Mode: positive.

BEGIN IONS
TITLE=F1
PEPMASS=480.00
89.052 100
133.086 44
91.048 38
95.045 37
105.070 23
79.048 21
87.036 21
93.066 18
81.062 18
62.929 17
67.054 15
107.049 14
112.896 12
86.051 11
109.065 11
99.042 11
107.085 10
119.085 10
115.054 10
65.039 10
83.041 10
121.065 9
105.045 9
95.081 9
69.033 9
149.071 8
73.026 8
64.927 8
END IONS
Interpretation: Likely inorganic or metal-containing ion. This scan alone may not settle the call. RT = 4.8 min

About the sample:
Species named by the depositors: Water
Preparation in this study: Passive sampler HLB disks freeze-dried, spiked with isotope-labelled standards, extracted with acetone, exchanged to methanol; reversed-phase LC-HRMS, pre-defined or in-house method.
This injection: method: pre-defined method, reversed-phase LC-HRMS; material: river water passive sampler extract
Tags: Network
MassIVE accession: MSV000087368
